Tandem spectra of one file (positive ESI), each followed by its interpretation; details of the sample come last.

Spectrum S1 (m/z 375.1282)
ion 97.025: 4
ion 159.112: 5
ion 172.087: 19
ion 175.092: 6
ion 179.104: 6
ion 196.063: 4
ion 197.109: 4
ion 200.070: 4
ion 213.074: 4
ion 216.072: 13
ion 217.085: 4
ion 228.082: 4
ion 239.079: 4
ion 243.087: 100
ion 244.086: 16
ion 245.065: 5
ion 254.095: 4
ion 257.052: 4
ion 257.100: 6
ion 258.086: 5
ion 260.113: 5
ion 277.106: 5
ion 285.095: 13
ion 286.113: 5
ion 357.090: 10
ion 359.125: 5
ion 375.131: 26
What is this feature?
Ion C17H19N4O6+, likely [M+H]+ of C17H18N4O6; structure open. Class: Pteridines and derivatives. A better scan would help confirm this. RT = 171 s.
Peaks:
172.087: C10H10N3+
243.087: C12H11N4O2+
244.086: C16H10N3+
245.065: C11H9N4O3+
257.052: C8H9N4O6+
258.086: C13H12N3O3+
375.131: C17H19N4O6+ (precursor)
Ranked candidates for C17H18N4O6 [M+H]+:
Cc1cc2nc3c(=O)[nH]c(=O)nc-3n(CC(O)C(O)C(=O)CO)c2cc1C, p=0.24
Cc1cc2nc3c(=O)[nH]c(=O)nc-3n(CC3OC(O)C(O)C3O)c2cc1C, p=0.06
none of these, p=0.70

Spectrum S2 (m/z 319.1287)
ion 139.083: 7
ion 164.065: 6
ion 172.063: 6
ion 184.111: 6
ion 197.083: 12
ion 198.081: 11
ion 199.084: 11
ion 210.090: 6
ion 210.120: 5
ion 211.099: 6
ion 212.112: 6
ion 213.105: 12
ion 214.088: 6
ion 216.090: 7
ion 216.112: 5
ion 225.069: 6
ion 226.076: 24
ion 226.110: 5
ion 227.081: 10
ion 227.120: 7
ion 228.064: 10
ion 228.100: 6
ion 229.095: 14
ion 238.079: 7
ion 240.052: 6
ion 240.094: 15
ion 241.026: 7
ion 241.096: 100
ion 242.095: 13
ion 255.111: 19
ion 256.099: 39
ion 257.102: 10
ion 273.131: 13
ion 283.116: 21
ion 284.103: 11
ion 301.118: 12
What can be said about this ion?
Best ion formula, uncertain: C16H19N2O5+. Another ion of the same compound would help confirm this. RT = 202 s.
Peaks:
184.111: C13H14N+
210.090: C14H12NO+
228.064: C13H10NO3+
241.096: C14H13N2O2+
255.111: C15H15N2O2+
256.099: C15H14NO3+
301.118: C16H17N2O4+

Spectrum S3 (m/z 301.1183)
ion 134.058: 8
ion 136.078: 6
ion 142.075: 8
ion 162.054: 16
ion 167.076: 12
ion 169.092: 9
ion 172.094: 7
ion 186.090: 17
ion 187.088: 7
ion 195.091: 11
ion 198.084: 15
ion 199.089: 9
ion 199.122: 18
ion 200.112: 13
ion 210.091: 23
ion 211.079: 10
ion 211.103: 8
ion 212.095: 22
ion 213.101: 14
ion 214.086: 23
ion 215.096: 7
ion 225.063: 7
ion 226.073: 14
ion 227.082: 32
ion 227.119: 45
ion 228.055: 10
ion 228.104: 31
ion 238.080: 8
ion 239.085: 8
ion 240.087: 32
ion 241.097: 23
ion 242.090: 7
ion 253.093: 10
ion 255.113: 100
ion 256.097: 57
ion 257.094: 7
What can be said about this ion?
Ion C16H17N2O4+, likely [M+H]+ of C16H16N2O4; structure open. RT = 205 s.
Peaks:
134.058: C8H8NO+
162.054: C9H8NO2+
186.090: C12H12NO+
187.088: C11H11N2O+
195.091: C13H11N2+
199.122: C13H15N2+
210.091: C14H12NO+
213.101: C13H13N2O+
214.086: C13H12NO2+
227.082: C13H11N2O2+
227.119: C14H15N2O+
241.097: C14H13N2O2+
255.113: C15H15N2O2+
256.097: C15H14NO3+
257.094: C14H13N2O3+

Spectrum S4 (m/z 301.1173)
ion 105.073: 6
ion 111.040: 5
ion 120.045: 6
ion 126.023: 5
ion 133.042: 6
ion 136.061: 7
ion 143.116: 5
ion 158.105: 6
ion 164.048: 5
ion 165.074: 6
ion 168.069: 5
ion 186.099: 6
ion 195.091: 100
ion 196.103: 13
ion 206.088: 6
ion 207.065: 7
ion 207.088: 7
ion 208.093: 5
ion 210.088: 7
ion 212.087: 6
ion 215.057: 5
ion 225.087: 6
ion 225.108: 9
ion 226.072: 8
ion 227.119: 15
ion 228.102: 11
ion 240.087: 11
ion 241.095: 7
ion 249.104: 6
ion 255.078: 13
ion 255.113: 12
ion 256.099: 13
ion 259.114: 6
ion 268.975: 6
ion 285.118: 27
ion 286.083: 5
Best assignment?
Ion C16H17N2O4+, likely [M+H]+ of C16H16N2O4; structure open. RT = 209 s.
Peaks:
120.045: C7H6NO+
136.061: C4H10NO4+
195.091: C13H11N2+
207.065: C11H11O4+
225.087: C10H13N2O4+
227.119: C14H15N2O+
228.102: C14H14NO2+
241.095: C14H13N2O2+
255.078: C14H11N2O3+
255.113: C15H15N2O2+
256.099: C15H14NO3+

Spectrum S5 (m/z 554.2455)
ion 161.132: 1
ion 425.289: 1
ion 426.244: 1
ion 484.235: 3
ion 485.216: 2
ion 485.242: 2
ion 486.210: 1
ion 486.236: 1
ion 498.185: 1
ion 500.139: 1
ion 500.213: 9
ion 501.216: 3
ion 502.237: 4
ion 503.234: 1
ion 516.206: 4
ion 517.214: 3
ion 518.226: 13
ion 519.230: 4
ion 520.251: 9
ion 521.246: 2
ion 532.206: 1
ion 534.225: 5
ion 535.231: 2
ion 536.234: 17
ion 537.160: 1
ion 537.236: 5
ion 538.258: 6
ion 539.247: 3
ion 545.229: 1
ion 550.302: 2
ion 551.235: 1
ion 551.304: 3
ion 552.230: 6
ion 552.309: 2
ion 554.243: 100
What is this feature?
Precursor loses H2O to 536.234, 2 H2O to 518.226, 3 H2O to 500.213. RT = 228 s

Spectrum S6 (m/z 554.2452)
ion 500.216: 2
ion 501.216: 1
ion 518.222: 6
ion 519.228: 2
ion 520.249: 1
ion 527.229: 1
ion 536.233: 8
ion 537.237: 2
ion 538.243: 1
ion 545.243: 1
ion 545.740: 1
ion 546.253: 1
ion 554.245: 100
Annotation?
Precursor loses H2O to 536.233, 2 H2O to 518.222, 3 H2O to 500.216. Ranked ion formulas (unconfirmed): C27H42NO7P2+, score 0.81. If right, neutral C27H41NO7P2, [M+H]+. Assuming C27H42NO7P2+: fragment formulas: 536.233 C27H40NO6P2+, 527.229 C26H41O7P2+, 518.222 C27H38NO5P2+, 501.216 C24H39O7P2+. RT = 230 s

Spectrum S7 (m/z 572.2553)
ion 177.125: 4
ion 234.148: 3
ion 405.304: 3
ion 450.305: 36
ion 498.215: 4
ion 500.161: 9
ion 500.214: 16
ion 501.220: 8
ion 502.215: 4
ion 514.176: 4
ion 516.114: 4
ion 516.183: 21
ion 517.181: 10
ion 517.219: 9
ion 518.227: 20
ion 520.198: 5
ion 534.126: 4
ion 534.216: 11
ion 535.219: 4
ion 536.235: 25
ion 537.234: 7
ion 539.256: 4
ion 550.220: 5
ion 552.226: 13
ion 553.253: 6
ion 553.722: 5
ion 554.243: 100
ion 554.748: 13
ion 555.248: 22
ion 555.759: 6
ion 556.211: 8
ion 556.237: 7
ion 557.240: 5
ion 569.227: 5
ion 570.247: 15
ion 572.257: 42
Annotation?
Precursor loses H2O to 554.243, 2 H2O to 536.235, 3 H2O to 518.227. RT = 232 s

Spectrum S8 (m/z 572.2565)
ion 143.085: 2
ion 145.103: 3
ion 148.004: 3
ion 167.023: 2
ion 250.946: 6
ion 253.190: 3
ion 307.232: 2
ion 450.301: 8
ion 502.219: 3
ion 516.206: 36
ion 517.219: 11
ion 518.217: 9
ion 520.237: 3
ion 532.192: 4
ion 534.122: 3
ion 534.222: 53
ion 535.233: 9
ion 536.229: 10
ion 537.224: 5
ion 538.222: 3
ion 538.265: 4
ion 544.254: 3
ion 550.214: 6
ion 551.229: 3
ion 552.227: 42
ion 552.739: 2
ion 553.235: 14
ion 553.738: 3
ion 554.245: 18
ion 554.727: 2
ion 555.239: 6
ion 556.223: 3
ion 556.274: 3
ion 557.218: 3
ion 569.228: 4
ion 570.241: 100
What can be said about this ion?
Precursor loses H2O to 554.245. Ranked ion formulas (unconfirmed): C25H44NNaO10P+, score 0.51. If right, neutral C25H44NO10P, [M+Na]+. RT = 234 s

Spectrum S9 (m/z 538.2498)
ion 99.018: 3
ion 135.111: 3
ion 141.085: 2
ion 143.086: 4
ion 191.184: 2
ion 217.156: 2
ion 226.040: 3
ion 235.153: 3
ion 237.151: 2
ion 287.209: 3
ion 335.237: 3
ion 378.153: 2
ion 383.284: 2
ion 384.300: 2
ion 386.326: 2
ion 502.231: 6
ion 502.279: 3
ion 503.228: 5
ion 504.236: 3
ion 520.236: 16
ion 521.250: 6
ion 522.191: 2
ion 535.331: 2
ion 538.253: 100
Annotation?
Precursor loses 2 H2O to 502.231. Fragments with one fitting formula: 143.086 C11H11+, 135.111 C5H15N2O2+. RT = 268 s

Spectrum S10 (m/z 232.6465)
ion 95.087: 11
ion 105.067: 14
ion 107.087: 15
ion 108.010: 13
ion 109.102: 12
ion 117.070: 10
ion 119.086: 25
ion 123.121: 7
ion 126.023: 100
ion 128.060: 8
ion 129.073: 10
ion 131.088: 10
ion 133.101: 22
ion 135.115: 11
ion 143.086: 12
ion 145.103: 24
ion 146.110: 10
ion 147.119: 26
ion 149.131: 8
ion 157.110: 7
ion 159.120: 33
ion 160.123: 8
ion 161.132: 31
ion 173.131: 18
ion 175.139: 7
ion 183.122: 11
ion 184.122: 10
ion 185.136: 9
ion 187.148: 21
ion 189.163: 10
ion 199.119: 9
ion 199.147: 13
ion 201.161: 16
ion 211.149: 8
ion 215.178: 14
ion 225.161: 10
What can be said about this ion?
Unassigned. RT = 281 s

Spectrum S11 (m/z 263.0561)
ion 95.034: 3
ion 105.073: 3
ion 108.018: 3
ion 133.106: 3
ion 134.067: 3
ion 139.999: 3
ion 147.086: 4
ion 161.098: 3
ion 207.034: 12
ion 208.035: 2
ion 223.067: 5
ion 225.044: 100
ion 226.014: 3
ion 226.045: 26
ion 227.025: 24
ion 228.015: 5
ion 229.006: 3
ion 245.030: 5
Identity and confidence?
Reads as siloxane background ion. RT = 282 s

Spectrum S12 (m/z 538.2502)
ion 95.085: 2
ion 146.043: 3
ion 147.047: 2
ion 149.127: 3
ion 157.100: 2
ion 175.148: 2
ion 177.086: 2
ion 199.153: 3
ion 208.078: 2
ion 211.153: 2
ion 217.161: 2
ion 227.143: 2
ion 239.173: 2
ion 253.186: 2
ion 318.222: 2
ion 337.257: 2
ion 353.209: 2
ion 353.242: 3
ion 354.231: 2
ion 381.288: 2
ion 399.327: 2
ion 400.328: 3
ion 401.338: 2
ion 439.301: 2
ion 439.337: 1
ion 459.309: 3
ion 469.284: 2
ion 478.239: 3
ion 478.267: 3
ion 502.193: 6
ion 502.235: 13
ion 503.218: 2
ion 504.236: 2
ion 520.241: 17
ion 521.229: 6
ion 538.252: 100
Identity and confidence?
Precursor loses H2O to 520.241. Fragments with one fitting formula: 149.127 C6H17N2O2+. RT = 282 s

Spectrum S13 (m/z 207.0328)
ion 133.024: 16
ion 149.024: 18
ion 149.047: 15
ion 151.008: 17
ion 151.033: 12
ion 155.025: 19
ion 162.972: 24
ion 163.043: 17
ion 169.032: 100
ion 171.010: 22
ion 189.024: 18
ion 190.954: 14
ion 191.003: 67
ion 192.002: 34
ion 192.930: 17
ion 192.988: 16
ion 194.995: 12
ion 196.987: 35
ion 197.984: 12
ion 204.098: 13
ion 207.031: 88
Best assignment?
Precursor loses H2O to 189.024, CO2 to 163.043. RT = 282 s

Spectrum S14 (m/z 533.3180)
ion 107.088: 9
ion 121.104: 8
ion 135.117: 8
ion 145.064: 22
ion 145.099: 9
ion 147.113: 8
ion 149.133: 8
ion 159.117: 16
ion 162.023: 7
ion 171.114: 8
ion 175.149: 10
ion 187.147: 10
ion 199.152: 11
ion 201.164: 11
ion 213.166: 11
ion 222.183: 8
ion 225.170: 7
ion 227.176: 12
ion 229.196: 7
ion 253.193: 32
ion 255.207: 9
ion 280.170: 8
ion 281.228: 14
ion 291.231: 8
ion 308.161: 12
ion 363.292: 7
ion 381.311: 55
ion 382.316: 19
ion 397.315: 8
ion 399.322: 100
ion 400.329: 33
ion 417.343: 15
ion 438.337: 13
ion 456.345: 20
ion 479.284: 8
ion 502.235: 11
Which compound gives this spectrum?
Ion formula C27H49O8S+; adduct and structure open. Some main peaks are unassigned, so the spectrum may be mixed. RT = 284 s

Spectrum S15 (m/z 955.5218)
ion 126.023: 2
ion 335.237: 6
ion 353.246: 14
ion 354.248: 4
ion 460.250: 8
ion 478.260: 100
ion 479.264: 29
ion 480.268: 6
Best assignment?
Best ion formula, uncertain: C52H79N2O10S2+. Another ion of the same compound would help confirm this. RT = 292 s

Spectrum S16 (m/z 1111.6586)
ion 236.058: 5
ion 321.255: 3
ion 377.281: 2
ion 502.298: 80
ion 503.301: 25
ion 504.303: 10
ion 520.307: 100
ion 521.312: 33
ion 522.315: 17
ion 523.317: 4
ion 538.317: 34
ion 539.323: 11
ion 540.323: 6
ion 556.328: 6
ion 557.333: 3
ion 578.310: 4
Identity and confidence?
Best ion formula, uncertain: C58H99N2O14S2+. Some main peaks are unassigned, so the spectrum may be mixed. RT = 295 s

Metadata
Source given for the study: animalia
MS platform: maXis
Preparation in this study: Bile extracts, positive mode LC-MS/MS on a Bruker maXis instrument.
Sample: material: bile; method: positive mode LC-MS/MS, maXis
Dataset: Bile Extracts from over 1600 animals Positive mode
